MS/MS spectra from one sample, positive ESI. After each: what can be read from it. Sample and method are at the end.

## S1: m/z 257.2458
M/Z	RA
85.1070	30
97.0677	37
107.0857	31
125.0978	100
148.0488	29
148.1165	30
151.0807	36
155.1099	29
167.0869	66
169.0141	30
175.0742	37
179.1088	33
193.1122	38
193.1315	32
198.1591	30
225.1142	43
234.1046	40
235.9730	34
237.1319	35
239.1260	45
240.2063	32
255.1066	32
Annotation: No annotation. RT = 4.1 min

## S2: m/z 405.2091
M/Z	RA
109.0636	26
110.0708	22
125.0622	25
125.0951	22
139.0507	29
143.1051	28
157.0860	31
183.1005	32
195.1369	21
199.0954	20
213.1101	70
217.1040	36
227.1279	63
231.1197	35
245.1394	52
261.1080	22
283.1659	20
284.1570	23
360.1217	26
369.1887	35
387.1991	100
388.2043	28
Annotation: Formula candidates: C15H29N6O7+ (score 0.32, explains 91%). Neutral losses: H2O to 387.1991, 2 H2O to 369.1887. Fragments with one fitting formula: 110.0708 C5H8N3+. Possible markers: 110.0708 (histidine immonium). RT = 4.1 min

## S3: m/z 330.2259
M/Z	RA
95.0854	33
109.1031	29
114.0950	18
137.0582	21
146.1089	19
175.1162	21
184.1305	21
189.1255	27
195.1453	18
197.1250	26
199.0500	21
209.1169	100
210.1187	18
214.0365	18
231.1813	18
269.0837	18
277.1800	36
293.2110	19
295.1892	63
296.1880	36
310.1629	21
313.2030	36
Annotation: Formula candidates: C17H32NO5+ (score 0.17, explains 28%). Neutral losses: H2O + NH3 to 295.1892. Fragments with one fitting formula: 95.0854 C7H11+. RT = 4.1 min

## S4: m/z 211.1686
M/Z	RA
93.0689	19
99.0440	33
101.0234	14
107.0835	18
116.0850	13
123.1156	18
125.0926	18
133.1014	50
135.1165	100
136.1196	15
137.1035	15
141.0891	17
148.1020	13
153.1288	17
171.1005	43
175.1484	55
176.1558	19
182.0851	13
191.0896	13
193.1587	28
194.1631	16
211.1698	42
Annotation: Composition C13H23O2+; not identified further. RT = 4.1 min

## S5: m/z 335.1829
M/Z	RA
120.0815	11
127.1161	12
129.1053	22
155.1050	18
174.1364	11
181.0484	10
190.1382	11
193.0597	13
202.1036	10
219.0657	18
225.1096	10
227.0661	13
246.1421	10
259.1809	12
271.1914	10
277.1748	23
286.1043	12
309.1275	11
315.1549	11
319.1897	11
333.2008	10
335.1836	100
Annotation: Best ion formula, uncertain: C14H27N2O7+. This spectrum alone may not be enough to confirm it. RT = 4.1 min

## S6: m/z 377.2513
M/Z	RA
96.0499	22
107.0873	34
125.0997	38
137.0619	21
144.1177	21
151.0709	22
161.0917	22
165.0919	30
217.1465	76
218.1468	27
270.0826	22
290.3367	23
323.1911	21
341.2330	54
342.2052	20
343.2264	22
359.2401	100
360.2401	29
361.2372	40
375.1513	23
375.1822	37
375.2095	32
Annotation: Neutral losses: H2O to 359.2401. Fragments with one fitting formula: 165.0919 C10H13O2+, 161.0917 C6H13N2O3+. RT = 4.1 min

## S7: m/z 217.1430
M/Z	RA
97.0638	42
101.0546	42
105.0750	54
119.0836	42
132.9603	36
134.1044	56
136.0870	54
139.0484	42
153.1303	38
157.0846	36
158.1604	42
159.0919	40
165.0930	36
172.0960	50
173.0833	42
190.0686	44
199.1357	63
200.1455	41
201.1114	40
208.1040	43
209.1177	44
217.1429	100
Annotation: Best ion formula, uncertain: C11H21O4+. Some main peaks are unassigned, so the spectrum may be mixed. RT = 4.1 min

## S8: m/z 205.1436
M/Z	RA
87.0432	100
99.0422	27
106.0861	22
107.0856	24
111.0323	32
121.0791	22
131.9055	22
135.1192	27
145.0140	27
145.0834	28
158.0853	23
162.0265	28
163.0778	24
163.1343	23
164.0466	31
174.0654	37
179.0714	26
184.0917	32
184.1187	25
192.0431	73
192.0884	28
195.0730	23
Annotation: Best ion formula, uncertain: C10H21O4+. Some main peaks are unassigned, so the spectrum may be mixed. RT = 4.2 min

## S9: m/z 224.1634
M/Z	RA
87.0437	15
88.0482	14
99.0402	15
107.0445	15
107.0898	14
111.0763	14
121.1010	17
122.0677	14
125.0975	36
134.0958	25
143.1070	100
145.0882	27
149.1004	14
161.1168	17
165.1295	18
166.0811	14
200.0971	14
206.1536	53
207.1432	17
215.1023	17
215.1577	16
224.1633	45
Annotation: Best ion formula, uncertain: C13H22NO2+. This spectrum alone may not be enough to confirm it. Some main peaks are unassigned, so the spectrum may be mixed. RT = 4.2 min

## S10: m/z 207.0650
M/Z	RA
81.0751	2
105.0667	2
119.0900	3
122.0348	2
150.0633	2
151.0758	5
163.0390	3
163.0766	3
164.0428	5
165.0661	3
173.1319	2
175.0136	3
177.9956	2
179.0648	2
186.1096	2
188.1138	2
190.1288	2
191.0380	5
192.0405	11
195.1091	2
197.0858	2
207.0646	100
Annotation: Ion C11H11O4+, likely [M+H]+ of C11H10O4; structure open. RT = 4.3 min

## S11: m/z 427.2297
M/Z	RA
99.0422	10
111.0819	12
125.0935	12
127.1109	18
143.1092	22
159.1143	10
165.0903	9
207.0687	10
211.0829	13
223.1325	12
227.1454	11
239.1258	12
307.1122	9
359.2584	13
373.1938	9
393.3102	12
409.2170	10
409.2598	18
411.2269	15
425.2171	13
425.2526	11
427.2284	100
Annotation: Composition C20H36NaO8+; not identified further. This ion alone may not settle the call. RT = 4.3 min

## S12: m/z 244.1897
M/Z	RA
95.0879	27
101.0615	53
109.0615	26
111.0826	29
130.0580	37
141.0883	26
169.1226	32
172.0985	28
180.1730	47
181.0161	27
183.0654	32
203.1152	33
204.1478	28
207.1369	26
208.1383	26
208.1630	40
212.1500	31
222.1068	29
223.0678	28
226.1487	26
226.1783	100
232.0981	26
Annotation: Best ion formula, uncertain: C13H26NO3+. Some main peaks are unassigned, so the spectrum may be mixed. RT = 4.3 min

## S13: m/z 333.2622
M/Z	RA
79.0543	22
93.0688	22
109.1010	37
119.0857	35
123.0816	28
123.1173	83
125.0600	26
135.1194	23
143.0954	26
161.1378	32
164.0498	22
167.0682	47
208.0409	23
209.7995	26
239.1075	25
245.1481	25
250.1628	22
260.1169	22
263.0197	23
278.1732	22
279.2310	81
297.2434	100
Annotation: Formula candidates: C18H37O5+ (score 0.25, explains 43%). Neutral losses: 3 H2O to 279.2310. Fragments with one fitting formula: 123.1173 C9H15+, 119.0857 C9H11+, 109.1010 C8H13+, 79.0543 C6H7+. RT = 4.3 min

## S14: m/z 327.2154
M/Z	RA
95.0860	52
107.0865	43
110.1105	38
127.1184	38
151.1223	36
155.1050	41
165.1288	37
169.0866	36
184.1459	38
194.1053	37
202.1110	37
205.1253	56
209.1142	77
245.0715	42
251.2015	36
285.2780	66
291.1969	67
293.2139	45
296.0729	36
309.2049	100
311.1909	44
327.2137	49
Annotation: Best ion formula, uncertain: C18H31O5+. This scan alone may not settle the call. Some main peaks are unassigned, so the spectrum may be mixed. RT = 4.4 min

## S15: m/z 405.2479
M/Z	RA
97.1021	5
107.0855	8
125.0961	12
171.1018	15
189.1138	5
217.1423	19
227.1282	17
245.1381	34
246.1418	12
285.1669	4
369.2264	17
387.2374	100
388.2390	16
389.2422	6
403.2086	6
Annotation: Best ion formula, uncertain: C20H37O8+. RT = 4.4 min.
Assigned peaks: 387.2374 = C20H35O7+ loss of H2O | 369.2264 = C20H33O6+ loss of 2 H2O | 245.1381 = C12H21O5+ | 227.1282 = C12H19O4+ | 217.1423 = C11H21O4+ | 171.1018 = C9H15O3+ | 125.0961 = C8H13O+ | 107.0855 = C8H11+ | 97.1021 = C7H13+

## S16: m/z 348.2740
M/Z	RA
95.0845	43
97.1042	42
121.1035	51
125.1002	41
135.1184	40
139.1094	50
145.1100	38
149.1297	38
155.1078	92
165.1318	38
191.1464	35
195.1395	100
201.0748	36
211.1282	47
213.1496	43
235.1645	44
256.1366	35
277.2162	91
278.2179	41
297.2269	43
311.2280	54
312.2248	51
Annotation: Best ion formula, uncertain: C18H38NO5+. Some main peaks are unassigned, so the spectrum may be mixed. RT = 4.4 min

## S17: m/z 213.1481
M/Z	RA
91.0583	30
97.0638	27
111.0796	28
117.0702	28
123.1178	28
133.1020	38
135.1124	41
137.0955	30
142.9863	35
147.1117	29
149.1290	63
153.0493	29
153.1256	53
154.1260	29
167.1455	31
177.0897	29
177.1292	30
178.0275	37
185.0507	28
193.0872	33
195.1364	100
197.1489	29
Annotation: Composition C12H21O3+; not identified further. Some main peaks are unassigned, so the spectrum may be mixed. RT = 4.4 min

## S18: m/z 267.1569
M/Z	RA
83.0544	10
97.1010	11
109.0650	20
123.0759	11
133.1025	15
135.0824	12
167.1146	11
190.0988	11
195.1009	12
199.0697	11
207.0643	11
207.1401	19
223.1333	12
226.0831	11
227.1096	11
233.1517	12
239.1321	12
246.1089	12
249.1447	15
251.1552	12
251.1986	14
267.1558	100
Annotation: Best ion formula, uncertain: C13H24NaO4+. RT = 4.4 min

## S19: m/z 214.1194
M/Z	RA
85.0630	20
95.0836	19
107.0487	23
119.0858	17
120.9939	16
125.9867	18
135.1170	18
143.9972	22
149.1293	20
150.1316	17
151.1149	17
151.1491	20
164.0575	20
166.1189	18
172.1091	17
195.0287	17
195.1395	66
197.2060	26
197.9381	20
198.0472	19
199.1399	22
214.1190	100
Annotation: Neutral losses: C2H2O to 172.1091. Fragments with one fitting formula: 135.1170 C10H15+, 119.0858 C9H11+. RT = 4.4 min

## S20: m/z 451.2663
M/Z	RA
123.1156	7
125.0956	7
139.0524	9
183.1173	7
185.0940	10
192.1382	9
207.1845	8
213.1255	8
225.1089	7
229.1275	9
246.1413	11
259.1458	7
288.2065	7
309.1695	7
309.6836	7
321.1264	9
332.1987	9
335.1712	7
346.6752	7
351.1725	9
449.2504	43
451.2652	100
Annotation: No annotation. RT = 4.4 min

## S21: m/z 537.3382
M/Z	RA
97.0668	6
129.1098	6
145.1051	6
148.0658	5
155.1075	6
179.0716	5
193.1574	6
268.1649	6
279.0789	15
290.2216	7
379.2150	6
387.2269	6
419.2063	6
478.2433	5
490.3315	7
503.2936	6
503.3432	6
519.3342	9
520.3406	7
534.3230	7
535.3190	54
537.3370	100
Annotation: Fragments with one fitting formula: 155.1075 C9H15O2+. RT = 4.4 min

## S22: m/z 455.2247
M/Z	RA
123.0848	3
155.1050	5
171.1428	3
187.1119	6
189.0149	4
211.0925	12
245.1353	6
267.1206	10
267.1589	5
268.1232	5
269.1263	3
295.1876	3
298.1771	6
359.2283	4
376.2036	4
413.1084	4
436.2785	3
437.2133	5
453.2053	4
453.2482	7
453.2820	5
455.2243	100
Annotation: Composition C21H36NaO9+; not identified further. This ion alone may not settle the call. RT = 4.5 min

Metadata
Species: Homo sapiens
Mass spectrometer: maXis
Material: skin of right hand
Title: Amazon urbanization skin and environmental samples
